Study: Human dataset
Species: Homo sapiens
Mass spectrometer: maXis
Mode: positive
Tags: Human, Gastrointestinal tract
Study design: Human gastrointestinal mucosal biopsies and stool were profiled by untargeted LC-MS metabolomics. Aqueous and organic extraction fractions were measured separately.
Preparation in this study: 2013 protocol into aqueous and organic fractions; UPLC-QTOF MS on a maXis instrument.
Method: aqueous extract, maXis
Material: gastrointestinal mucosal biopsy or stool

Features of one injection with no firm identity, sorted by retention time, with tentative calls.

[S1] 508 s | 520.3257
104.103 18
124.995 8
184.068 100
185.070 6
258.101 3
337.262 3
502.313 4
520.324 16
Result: Tentative composition C24H50NNaO7P+. What was isolated is the M+2 isotope of that ion.

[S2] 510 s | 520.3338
104.105 22 C5H14NO+
124.998 9 C2H6O4P+
166.059 3
184.071 100 C5H15NO4P+
185.072 7
258.105 3
337.267 3
502.321 4 C26H49NO6P+
520.333 19 C26H51NO7P+ precursor
Result: Ion C26H51NO7P+, likely [M+H]+ of C26H50NO7P; structure open.

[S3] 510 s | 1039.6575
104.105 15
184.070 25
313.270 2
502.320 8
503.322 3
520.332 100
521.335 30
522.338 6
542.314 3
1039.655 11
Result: Tentative composition C52H101N2O14P2+. This ion alone may not settle the call. Some main peaks are unassigned, so the spectrum may be mixed.
